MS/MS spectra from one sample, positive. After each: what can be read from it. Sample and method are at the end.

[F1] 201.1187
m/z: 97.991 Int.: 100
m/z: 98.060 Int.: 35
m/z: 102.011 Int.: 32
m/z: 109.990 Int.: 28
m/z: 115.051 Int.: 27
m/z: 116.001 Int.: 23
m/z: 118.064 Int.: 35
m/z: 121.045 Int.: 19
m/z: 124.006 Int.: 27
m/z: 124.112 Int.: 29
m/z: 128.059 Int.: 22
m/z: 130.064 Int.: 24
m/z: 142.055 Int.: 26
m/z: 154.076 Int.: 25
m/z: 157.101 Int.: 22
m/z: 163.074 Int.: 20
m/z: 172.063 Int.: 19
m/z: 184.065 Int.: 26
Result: Fragments with one fitting formula: 124.112 C8H14N+. No confident formula. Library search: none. It comes off at 350 s.

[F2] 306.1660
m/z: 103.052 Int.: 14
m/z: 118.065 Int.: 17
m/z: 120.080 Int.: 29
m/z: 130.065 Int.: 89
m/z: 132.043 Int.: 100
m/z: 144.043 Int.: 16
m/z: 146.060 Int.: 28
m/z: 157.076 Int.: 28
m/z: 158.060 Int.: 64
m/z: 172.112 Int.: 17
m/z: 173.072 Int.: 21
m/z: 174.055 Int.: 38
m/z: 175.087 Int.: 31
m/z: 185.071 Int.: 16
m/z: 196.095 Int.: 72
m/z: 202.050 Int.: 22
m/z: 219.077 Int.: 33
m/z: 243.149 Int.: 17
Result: Fragments with one fitting formula: 130.065 C9H8N+. No confident formula. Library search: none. It comes off at 356 s.

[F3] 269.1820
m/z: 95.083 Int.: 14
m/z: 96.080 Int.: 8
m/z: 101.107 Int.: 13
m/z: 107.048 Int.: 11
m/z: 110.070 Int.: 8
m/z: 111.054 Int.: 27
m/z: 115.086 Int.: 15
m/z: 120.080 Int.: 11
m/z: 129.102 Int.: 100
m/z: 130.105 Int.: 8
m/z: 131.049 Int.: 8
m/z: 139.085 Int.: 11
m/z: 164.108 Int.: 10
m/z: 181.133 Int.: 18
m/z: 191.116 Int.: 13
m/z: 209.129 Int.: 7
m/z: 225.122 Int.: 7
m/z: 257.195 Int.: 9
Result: Fragments with one fitting formula: 115.086 C5H11N2O+, 101.107 C5H13N2+. Ranked ion formulas (unconfirmed): C14H25N2O3+ 0.17. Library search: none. It comes off at 357 s.

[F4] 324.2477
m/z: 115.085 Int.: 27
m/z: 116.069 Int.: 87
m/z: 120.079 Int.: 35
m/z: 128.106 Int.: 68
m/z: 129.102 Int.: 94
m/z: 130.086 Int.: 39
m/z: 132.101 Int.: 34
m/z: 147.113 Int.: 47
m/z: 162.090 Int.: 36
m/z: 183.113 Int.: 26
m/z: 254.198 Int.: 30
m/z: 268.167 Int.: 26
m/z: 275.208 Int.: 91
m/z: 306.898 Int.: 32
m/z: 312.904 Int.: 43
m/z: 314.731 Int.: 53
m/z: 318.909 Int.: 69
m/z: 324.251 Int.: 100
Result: Fragments with one fitting formula: 116.069 C5H10NO2+, 115.085 C5H11N2O+. No confident formula. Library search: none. It comes off at 361 s.

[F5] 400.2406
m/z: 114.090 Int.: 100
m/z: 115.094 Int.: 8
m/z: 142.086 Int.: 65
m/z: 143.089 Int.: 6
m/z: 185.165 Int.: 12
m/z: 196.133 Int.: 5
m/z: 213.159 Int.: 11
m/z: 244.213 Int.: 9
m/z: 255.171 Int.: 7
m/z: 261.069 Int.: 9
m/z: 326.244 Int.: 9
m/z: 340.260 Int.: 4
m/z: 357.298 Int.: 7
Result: Ranked ion formulas (unconfirmed): C19H34N3O6+ 0.10. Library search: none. It comes off at 362 s.

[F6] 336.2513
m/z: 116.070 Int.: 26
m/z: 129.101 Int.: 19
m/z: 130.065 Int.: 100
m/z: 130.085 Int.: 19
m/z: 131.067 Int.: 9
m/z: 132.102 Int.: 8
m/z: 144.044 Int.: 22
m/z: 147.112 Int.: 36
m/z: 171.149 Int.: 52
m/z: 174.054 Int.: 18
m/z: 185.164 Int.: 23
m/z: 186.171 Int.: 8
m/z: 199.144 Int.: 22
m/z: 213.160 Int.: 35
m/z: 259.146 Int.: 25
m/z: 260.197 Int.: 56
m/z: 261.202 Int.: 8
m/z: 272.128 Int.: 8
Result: Ion formula probably C20H34NO3+. This scan alone may not settle the call. It comes off at 366 s.

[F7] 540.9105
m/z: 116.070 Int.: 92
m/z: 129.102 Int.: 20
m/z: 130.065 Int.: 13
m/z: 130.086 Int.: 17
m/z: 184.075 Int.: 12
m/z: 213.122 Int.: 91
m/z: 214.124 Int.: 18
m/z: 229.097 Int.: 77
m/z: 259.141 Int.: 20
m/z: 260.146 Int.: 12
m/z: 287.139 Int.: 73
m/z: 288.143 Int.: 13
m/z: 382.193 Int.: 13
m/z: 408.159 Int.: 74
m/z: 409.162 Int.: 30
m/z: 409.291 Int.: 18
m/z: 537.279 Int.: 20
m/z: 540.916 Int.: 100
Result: Fragments with one fitting formula: 116.070 C5H10NO2+. No confident formula. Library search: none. It comes off at 367 s.

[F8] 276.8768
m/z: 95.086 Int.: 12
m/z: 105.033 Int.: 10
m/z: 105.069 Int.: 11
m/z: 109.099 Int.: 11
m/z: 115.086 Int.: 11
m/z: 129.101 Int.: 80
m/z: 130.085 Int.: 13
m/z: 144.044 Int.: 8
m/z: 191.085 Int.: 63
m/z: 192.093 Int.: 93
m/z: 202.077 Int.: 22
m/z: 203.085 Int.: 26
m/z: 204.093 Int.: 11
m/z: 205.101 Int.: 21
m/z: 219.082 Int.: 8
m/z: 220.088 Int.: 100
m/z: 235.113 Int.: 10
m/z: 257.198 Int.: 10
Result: No confident formula. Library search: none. It comes off at 367 s.

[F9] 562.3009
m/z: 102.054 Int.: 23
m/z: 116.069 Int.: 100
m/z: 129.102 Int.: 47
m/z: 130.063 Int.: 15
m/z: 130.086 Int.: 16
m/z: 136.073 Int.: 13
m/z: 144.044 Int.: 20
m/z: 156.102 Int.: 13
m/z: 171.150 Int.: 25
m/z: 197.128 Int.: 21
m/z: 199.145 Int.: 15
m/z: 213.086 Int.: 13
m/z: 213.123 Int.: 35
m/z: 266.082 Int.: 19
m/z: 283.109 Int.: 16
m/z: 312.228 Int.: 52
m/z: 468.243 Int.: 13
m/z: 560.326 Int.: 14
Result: Fragments with one fitting formula: 116.069 C5H10NO2+, 102.054 C4H8NO2+. No confident formula. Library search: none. It comes off at 368 s.

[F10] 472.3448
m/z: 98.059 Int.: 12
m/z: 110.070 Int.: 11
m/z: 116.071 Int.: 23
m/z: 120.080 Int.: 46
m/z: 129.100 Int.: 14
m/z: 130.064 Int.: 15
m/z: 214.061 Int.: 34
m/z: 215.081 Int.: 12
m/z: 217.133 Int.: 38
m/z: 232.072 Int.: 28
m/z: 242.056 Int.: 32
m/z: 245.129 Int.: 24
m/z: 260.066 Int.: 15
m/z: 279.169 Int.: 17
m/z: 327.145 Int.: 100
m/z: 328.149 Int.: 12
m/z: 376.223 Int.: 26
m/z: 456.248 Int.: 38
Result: Fragments with one fitting formula: 116.071 C5H10NO2+. No confident formula. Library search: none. It comes off at 371 s.

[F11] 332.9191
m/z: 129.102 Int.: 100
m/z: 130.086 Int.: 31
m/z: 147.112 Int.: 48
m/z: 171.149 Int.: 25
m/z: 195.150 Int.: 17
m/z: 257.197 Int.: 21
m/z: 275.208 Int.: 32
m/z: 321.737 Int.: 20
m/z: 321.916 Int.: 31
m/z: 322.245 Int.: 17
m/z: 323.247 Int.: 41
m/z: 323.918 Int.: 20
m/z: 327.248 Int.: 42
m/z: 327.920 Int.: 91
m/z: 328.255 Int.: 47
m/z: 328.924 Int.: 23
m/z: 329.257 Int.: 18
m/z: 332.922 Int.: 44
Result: No confident formula. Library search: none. It comes off at 377 s.

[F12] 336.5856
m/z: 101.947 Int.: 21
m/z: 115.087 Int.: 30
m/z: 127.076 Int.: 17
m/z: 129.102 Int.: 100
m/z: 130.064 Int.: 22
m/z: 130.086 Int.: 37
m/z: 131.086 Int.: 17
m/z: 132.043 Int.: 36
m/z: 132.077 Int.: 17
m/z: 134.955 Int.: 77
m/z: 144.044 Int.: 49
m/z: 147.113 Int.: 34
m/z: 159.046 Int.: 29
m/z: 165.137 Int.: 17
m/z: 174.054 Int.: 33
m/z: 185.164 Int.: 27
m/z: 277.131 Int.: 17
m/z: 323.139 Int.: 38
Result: Fragments with one fitting formula: 115.087 C5H11N2O+. No confident formula. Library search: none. It comes off at 389 s.

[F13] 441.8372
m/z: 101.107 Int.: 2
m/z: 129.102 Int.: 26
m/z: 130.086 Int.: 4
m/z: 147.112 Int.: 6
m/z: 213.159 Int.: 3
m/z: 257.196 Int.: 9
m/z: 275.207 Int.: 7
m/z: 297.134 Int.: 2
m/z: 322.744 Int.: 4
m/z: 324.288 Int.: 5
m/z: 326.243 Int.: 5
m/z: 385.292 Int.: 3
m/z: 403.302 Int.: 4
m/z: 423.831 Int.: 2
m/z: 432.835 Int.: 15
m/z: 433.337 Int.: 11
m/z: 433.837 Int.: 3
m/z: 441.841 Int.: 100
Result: Fragments with one fitting formula: 101.107 C5H13N2+. No confident formula. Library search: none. It comes off at 393 s.

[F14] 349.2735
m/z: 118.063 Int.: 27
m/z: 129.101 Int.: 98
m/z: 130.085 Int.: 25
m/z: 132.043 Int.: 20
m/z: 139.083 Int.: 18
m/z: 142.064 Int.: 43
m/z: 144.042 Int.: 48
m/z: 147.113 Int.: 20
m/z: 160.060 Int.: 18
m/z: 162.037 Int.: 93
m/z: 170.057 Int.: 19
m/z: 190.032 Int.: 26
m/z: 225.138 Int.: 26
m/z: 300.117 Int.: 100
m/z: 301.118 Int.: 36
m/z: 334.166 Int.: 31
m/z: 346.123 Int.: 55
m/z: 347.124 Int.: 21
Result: No confident formula. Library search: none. It comes off at 395 s.

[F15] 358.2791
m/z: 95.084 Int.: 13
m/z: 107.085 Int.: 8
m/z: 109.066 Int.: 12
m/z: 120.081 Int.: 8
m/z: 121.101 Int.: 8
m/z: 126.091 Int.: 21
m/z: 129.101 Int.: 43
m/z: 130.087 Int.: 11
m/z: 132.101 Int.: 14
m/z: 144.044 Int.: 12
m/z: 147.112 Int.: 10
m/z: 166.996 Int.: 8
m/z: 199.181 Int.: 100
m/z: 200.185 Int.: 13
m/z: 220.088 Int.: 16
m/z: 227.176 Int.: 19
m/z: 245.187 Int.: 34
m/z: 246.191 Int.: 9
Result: No confident formula. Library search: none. It comes off at 397 s.

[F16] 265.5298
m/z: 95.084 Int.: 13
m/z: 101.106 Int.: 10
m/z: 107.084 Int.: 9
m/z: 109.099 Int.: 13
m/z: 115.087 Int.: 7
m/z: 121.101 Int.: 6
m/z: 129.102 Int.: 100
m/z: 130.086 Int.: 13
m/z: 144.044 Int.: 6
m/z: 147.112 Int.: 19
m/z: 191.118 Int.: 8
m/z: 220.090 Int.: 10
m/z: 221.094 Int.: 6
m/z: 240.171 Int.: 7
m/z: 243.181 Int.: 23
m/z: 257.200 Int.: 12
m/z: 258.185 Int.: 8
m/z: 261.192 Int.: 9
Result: No confident formula. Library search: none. It comes off at 402 s.

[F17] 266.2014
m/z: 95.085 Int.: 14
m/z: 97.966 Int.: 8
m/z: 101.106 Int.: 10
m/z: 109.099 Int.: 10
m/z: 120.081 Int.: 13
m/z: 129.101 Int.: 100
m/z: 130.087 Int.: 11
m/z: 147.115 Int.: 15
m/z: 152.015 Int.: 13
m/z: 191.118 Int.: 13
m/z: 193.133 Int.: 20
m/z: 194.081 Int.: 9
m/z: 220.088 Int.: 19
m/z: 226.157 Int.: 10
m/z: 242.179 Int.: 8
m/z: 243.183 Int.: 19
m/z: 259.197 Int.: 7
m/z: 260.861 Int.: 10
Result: Fragments with one fitting formula: 101.106 C5H13N2+. No confident formula. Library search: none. It comes off at 407 s.

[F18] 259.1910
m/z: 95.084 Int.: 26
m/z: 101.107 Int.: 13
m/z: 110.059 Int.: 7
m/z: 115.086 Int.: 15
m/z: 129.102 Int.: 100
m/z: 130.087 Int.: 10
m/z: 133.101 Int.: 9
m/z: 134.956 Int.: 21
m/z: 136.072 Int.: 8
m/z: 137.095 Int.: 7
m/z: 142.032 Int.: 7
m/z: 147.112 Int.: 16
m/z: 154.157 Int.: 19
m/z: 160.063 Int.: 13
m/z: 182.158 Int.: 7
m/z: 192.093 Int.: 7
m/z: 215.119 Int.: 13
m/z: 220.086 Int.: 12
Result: Fragments with one fitting formula: 154.157 C10H20N+, 101.107 C5H13N2+. No confident formula. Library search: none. It comes off at 408 s.

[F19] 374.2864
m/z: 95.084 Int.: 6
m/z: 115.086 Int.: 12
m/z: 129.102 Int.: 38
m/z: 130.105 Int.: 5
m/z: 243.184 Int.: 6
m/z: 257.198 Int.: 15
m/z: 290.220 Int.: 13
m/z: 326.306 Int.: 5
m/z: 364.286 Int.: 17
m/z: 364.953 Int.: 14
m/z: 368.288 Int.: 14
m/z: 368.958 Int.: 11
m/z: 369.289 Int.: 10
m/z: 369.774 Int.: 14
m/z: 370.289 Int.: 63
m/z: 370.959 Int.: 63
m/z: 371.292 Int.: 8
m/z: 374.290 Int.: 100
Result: Fragments with one fitting formula: 115.086 C5H11N2O+. No confident formula. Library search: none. It comes off at 410 s.

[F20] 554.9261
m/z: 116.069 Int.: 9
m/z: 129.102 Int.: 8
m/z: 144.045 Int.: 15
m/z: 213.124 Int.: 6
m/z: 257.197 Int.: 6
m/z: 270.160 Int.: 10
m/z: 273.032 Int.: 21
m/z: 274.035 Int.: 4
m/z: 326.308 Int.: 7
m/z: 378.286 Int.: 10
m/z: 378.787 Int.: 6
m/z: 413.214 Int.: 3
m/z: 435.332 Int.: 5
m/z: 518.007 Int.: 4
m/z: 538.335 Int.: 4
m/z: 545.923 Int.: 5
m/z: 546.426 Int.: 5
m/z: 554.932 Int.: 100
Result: Fragments with one fitting formula: 116.069 C5H10NO2+. No confident formula. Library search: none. It comes off at 411 s.

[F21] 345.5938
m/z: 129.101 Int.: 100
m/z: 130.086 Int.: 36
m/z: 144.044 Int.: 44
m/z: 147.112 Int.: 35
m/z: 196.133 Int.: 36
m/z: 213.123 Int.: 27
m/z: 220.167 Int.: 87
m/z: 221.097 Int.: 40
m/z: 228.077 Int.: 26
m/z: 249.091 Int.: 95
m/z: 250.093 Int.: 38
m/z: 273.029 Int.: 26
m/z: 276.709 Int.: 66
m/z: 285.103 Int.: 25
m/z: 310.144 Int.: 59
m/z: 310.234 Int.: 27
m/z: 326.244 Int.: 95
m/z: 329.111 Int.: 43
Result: No confident formula. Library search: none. It comes off at 412 s.

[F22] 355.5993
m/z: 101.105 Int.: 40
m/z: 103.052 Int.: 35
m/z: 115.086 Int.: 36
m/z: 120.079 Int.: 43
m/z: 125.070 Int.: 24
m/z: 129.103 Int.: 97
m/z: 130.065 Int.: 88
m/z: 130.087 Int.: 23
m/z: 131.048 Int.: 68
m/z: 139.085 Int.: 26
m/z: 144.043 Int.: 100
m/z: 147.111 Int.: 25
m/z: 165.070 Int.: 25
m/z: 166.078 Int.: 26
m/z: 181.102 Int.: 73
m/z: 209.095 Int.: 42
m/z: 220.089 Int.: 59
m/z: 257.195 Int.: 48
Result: Fragments with one fitting formula: 115.086 C5H11N2O+, 101.105 C5H13N2+. No confident formula. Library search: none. It comes off at 413 s.

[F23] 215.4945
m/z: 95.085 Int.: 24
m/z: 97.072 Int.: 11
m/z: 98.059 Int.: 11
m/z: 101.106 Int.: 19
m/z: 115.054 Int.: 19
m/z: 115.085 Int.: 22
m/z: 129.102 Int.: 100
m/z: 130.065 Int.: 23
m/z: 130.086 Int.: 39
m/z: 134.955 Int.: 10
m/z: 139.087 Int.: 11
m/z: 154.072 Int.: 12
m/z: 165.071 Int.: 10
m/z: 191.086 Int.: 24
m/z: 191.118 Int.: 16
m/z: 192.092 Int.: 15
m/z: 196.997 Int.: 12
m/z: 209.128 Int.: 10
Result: No confident formula. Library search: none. It comes off at 424 s.

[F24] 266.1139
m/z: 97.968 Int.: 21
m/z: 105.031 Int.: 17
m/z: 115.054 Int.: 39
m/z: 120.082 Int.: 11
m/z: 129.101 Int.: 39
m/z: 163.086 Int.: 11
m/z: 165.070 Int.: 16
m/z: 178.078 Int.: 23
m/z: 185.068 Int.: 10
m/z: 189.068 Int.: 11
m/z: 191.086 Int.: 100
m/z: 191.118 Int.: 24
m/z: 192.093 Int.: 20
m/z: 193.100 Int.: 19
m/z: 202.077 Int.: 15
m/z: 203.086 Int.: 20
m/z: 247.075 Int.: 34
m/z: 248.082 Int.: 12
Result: Ion formula probably C17H16NO2+. It comes off at 428 s.
Candidates for C17H15NO2 [M+H]+, with the chance of each: Anonaine, c1ccc2c(c1)CC1NCCc3cc4c(c-2c31)OCO4, p=32%; other, p=68%
Fragment ions: 203.086: C16H11+ (loss of CH5NO2); 193.100: C15H13+ (loss of C2H3NO2); 191.086: C15H11+ (loss of C2H5NO2); 189.068: C15H9+ (loss of C2H7NO2); 165.070: C13H9+; 120.082: C8H10N+; 115.054: C9H7+; 105.031: C7H5O+

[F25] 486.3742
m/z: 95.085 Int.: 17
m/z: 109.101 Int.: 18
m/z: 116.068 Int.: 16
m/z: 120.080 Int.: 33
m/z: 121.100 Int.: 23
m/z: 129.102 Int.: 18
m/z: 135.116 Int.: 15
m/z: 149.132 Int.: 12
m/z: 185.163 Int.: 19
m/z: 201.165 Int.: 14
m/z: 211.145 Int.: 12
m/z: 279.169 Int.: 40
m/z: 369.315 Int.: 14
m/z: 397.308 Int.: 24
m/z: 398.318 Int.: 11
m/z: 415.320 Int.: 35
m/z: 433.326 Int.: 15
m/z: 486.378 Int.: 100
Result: Ion formula probably C27H52NO6+. This scan alone may not settle the call. It comes off at 438 s.
Fragment ions: 486.378: C27H52NO6+ (precursor); 433.326: C27H45O4+ (loss of 2 H2O + NH3); 415.320: C27H43O3+ (loss of H9NO3); 397.308: C27H41O2+ (loss of H11NO4); 369.315: C26H41O+; 211.145: C16H19+; 149.132: C11H17+; 135.116: C10H15+; 121.100: C9H13+; 120.080: C8H10N+; 116.068: C5H10NO2+; 109.101: C8H13+; 95.085: C7H11+

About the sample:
Source: Photorhabdus or Xenorhabdus
Acquired on: impact
Preparation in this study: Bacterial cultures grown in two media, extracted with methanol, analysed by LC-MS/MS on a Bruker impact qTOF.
Sample metadata: material: bacterial culture extract; extract: methanol; method: Bruker impact qTOF LC-MS/MS
Dataset: PhotoXeno Thai screen
Tags: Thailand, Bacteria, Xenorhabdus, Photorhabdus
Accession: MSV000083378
